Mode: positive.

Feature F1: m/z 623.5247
strong (>30%): 279.232 [C18H31O2+] 307.263 [C20H35O2+] 325.273 [C20H37O3+]
medium (5-30%): 81.070 [C6H9+] 107.086 [C8H11+] 123.115 124.123 135.117 [C10H15+] 137.133 [C10H17+] 147.115 165.127 [C11H17O+] 179.143 [C12H19O+] 193.161 243.209 261.220 [C18H29O+] 280.228 326.276 327.284
-> Ion formula probably C38H71O6+. This scan alone may not settle the call. Estimated probability 0.78. Eluted at 709 s.
Possible structures for C38H70O6 [M+H]+ (probability): 0.27 CCCCCCC(O)CC=CCCCCCCCC(=O)OCCOC(=O)CCCCCCCC=CCC(O)CCCCCC; 0.73 none of these

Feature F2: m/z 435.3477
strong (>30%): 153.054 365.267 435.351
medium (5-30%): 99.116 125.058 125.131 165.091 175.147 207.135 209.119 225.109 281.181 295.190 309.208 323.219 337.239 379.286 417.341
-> Neutral losses: C4H8 to 379.286. Low-mass fragments fit 165.091 C10H13O2+. Eluted at 710 s.

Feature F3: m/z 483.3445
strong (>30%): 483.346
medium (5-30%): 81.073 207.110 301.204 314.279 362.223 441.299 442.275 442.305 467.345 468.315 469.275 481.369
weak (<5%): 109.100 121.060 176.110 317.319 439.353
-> No confident match or formula. Eluted at 715 s.

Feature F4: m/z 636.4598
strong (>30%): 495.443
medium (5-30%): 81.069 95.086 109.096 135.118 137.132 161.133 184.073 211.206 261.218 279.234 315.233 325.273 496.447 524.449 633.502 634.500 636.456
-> The ion is C33H67NO8P+. Eluted at 709 s.

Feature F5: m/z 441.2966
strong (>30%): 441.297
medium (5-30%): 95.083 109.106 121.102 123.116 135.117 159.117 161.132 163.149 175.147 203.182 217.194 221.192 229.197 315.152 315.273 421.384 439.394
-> Ion formula probably C26H42NaO4+. Eluted at 719 s.

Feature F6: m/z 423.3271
strong (>30%): 165.090 [C10H13O2+] 423.327 [C29H43O2+ precursor]
medium (5-30%): 81.070 [C6H9+] 95.087 97.108 107.085 [C8H11+] 109.102 137.132 [C10H17+] 164.083 [C10H12O2+•] 188.158 189.092 191.107 [C12H15O2+] 205.119 231.135 231.208 250.177 271.208 281.168
-> The ion is C29H43O2+. This scan alone may not settle the call. Estimated probability 0.93. Eluted at 718 s.
Possible structures (probability): 0.30 Vatiquinone, CC(C)=CCCC(C)=CCCC(C)=CCCC(C)(O)CCC1=C(C)C(=O)C(C)=C(C)C1=O as [M+H-H2O]+; 0.11 CC(C)=CCCC(C)=CC=CC(C)=CCCC1(C)CCc2c(C)c(O)c(C)c(C)c2O1 as [M+H]+; 0.59 none of these

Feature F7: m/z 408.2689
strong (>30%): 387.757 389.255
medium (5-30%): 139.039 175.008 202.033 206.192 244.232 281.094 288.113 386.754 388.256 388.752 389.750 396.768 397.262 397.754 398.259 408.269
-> Low-mass fragments fit 139.039 C7H7O3+. Eluted at 713 s.

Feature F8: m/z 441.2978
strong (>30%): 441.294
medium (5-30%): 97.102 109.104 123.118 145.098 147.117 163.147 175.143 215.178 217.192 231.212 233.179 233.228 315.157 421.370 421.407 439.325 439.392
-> Low-mass fragments fit 163.147 C12H19+, 147.117 C11H15+, 97.102 C7H13+. Eluted at 721 s.

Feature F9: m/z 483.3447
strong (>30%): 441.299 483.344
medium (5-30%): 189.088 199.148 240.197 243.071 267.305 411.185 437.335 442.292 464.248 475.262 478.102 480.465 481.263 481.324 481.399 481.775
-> Neutral losses: C3H6 to 441.299. Eluted at 716 s.

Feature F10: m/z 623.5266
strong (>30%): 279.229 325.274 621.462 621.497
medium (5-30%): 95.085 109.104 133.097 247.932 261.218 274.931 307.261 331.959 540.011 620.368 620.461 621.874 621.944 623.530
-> Ion formula probably C38H71O6+. This scan alone may not settle the call. Eluted at 711 s.

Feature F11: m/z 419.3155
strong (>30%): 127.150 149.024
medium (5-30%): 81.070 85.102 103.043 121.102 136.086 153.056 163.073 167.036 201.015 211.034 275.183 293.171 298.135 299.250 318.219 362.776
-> Likely formula C26H42O4 ([M+H]+, ion C26H43O4+). Eluted at 720 s.

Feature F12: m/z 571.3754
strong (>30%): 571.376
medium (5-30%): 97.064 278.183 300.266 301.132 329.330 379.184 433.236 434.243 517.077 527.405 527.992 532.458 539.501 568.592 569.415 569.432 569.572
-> Ion formula probably C36H52NaO4+. Eluted at 715 s.

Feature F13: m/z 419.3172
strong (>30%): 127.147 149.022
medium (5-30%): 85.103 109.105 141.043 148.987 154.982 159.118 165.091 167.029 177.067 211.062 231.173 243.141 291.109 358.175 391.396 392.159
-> Ion formula probably C26H43O4+. This scan alone may not settle the call. Eluted at 719 s.

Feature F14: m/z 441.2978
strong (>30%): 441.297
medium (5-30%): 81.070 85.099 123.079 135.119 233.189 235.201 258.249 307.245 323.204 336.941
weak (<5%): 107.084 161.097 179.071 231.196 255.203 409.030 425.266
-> [M+Na]+ of C26H42O4; best candidate, uncertain: Maxacalcitol, C=C1C(=CC=C2CCCC3(C)C2CCC3C(C)OCCC(C)(C)O)CC(O)CC1O. Eluted at 717 s.

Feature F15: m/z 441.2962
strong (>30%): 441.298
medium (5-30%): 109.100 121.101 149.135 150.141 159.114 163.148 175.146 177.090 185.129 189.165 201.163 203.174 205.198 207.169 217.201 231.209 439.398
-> Ion formula probably C26H42NaO4+. This scan alone may not settle the call. Eluted at 720 s.

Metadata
Sample origin: Mus musculus
Mass spectrometer: maXis
This injection: material: feces; treatment: poly I:C, Streptococcus
Data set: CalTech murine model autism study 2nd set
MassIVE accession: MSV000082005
